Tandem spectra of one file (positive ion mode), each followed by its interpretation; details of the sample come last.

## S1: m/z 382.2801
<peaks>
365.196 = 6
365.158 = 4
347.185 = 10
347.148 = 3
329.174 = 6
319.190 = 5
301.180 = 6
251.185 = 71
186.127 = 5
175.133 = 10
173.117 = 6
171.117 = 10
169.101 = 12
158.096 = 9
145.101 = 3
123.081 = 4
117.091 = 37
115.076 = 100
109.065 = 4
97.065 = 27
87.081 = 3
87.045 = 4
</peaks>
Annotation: Likely formula C18H36O7 ([M+NH4]+, ion C18H40NO7+). Retention 7.5 min.
Peaks:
97.065 = C6H9O+
115.076 = C6H11O2+
117.091 = C6H13O2+
158.096 = C11H12N+
169.101 = C13H13+
171.117 = C13H15+
173.117 = C9H17O3+
175.133 = C9H19O3+
186.127 = C13H16N+
251.185 = C12H27O5+

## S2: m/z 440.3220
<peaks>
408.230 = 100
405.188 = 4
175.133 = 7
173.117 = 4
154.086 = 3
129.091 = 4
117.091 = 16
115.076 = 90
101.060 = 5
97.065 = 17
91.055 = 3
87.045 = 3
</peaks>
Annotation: Likely formula C21H42O8 ([M+NH4]+, ion C21H46NO8+). Retention 7.4 min.
Peaks:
97.065 = C6H9O+
101.060 = C5H9O2+
115.076 = C6H11O2+
117.091 = C6H13O2+
175.133 = C9H19O3+

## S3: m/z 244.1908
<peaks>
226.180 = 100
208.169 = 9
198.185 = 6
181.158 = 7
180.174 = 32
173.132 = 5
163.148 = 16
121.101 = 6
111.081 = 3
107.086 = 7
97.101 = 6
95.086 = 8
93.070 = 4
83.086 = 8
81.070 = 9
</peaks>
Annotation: Likely formula C13H25NO3 ([M+H]+, ion C13H26NO3+). Retention 7.4 min.

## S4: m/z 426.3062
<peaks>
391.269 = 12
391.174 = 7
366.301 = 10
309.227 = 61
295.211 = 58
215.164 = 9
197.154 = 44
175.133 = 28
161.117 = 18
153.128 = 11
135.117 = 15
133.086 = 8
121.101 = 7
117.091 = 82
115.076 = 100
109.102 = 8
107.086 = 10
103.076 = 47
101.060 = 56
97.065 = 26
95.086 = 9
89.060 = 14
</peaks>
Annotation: By mass alone: 161.117 C8H17O3+, 153.128 C10H17O+, 135.117 C10H15+, 133.086 C6H13O3+, 117.091 C6H13O2+, 115.076 C6H11O2+, 109.102 C8H13+, 107.086 C8H11+, 103.076 C5H11O2+, 101.060 C5H9O2+, 97.065 C6H9O+, 95.086 C7H11+, 89.060 C4H9O2+. Retention 7.4 min.

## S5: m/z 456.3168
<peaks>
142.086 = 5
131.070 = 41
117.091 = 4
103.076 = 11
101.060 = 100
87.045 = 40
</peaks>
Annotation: Likely formula C21H42O9 ([M+NH4]+, ion C21H46NO9+). Retention 7.2 min.
Peaks:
87.045 = C4H7O2+
101.060 = C5H9O2+
103.076 = C5H11O2+
117.091 = C6H13O2+
131.070 = C6H11O3+

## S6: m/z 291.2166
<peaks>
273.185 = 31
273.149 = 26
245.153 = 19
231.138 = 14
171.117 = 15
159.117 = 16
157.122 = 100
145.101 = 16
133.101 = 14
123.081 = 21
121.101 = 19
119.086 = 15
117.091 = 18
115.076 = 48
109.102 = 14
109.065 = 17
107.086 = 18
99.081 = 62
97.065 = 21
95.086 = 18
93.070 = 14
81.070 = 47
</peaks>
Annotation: Likely formula C15H30O5 ([M+H]+, ion C15H31O5+). Retention 7.5 min.
Peaks:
81.070 = C6H9+
93.070 = C7H9+
95.086 = C7H11+
97.065 = C6H9O+
99.081 = C6H11O+
107.086 = C8H11+
109.065 = C7H9O+
109.102 = C8H13+
115.076 = C6H11O2+
117.091 = C6H13O2+
119.086 = C9H11+
133.101 = C10H13+
145.101 = C11H13+
157.122 = C9H17O2+
159.117 = C12H15+

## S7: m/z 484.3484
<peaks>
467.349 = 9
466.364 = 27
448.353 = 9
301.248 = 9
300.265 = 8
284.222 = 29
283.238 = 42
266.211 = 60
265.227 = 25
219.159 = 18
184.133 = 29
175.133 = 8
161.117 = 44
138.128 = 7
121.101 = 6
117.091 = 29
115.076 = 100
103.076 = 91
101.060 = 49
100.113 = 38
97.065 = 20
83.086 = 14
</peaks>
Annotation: Best ion formula, uncertain: C23H50NO9+. A better scan would help confirm this. Retention 7.3 min.
Peaks:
83.086 = C6H11+
97.065 = C6H9O+
101.060 = C5H9O2+
103.076 = C5H11O2+
115.076 = C6H11O2+
117.091 = C6H13O2+
161.117 = C8H17O3+
175.133 = C9H19O3+
184.133 = C10H18NO2+
219.159 = C11H23O4+
266.211 = C16H28NO2+

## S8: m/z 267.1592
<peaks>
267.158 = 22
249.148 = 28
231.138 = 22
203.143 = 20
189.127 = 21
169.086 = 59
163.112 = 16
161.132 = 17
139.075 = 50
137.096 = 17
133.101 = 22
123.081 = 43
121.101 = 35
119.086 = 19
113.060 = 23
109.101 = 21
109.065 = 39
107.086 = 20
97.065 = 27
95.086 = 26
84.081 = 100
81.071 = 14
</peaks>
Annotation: Losses from the precursor: 2 H2O to 231.138, CH2O2 + H2O to 203.143. By mass alone: 161.132 C12H17+, 137.096 C9H13O+, 133.101 C10H13+, 119.086 C9H11+, 113.060 C6H9O2+, 109.101 C8H13+, 109.065 C7H9O+, 107.086 C8H11+, 97.065 C6H9O+, 95.086 C7H11+, 84.081 C5H10N+, 81.071 C6H9+. Retention 7.3 min.

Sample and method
Organism listed for the study: Bacillariophyta
Acquired on: Q Exactive
Preparation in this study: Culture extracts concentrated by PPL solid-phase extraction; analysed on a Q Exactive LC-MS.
Study design: The design appears to include several culture groups (coded 1, 2 and C) with blanks and a pooled QC.
Extract: PPL solid-phase extraction
Study: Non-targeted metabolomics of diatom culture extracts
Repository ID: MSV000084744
